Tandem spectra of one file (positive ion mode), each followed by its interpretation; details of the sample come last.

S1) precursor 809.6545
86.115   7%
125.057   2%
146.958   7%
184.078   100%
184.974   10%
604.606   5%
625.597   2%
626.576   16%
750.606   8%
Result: Ion formula probably C47H90N2O6P+. Much of the strong signal is not assigned to this ion. Retention 27.6 min.

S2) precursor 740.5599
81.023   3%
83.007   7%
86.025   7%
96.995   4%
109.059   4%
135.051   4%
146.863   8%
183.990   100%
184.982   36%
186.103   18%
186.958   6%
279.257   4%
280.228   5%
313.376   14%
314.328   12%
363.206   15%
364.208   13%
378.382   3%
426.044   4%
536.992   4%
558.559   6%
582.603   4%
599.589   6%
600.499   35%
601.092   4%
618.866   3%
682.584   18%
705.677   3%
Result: Ion formula probably C42H79NO7P+. This scan alone may not settle the call. Much of the strong signal is not assigned to this ion. Retention 27.6 min.

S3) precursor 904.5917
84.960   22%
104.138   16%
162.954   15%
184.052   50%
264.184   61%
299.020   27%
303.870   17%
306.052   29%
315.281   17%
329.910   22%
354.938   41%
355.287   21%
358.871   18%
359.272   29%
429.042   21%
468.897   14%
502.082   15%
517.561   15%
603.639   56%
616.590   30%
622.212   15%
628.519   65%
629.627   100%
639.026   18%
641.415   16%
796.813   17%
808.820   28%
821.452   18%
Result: Ion formula probably C47H87NO13P+. Retention 27.6 min.

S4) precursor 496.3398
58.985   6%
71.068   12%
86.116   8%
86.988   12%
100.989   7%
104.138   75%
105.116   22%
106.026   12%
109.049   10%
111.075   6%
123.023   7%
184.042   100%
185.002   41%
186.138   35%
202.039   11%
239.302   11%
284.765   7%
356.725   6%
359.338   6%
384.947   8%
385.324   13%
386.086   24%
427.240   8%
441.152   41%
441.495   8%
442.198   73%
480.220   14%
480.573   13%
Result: Ion formula probably C24H51NO7P+. Much of the strong signal is not assigned to this ion. Retention 27.6 min.

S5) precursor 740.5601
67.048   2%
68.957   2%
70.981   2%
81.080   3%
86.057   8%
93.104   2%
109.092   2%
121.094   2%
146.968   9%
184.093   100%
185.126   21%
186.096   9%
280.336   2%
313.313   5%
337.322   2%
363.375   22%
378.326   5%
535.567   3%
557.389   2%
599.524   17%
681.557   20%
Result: Ion formula probably C42H79NO7P+. This scan alone may not settle the call. Retention 27.6 min.

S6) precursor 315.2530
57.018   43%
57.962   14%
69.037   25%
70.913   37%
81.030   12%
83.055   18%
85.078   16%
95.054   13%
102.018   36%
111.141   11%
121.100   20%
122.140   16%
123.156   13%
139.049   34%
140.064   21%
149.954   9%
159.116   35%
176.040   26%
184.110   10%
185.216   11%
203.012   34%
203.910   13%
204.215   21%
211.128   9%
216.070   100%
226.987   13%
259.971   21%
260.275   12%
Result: Ion formula probably C18H35O4+. Much of the strong signal is not assigned to this ion. Retention 27.6 min.

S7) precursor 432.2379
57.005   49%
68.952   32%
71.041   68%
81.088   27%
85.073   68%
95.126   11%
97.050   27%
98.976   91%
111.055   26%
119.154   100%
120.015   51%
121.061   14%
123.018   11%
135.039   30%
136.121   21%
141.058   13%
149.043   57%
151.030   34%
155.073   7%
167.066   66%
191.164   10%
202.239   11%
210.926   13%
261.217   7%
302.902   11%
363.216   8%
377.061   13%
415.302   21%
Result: Unknown. Retention 27.6 min.

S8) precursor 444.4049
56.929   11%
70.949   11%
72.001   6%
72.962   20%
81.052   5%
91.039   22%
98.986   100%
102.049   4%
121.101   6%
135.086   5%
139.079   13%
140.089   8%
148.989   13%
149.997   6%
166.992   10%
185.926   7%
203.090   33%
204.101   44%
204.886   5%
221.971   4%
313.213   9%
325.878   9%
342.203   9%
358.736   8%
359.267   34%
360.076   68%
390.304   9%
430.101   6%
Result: The ion is C26H54NO4+. This scan alone may not settle the call. Much of the strong signal is not assigned to this ion. Retention 27.6 min.

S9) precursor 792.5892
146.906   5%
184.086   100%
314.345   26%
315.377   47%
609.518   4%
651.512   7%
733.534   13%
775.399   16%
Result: Ion formula probably C46H83NO7P+. This scan alone may not settle the call. Retention 27.6 min.

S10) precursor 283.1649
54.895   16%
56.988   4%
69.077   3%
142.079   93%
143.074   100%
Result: Ion formula probably C14H23N2O4+. This scan alone may not settle the call. Retention 27.6 min.

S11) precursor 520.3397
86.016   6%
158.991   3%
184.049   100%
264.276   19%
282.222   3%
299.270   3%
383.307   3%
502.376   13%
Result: Ion formula probably C26H51NO7P+. Retention 27.6 min.

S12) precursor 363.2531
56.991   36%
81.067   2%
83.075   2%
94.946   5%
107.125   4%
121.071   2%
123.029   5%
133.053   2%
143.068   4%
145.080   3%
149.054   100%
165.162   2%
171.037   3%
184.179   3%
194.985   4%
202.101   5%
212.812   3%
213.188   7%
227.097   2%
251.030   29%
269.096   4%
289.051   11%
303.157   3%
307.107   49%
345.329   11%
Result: Ion formula probably C22H35O4+. Much of the strong signal is not assigned to this ion. Retention 27.6 min.

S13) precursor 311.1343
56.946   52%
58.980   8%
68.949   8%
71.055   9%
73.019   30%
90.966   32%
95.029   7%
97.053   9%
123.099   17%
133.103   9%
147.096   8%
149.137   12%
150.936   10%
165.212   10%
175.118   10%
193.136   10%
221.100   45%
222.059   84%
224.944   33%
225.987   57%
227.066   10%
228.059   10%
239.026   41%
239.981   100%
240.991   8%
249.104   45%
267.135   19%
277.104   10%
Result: Reads as siloxane background ion. This scan alone may not settle the call. Retention 27.6 min.

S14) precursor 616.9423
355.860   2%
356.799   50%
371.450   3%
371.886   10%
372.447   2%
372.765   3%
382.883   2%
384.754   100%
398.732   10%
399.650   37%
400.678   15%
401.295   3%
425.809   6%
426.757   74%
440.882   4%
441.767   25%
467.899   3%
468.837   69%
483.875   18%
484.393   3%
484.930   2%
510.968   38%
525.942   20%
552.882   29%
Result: Reads as inorganic or metal-containing ion. Retention 27.6 min.

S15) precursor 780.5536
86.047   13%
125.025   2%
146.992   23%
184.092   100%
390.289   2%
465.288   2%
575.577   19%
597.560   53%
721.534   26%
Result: Ion formula probably C44H79NO8P+. This scan alone may not settle the call. Retention 27.6 min.

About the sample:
Sample origin: Homo sapiens
Instrument: Orbitrap Eclipse
Material: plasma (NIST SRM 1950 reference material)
Method: MS/MS in quadrupole linear ion trap
Title: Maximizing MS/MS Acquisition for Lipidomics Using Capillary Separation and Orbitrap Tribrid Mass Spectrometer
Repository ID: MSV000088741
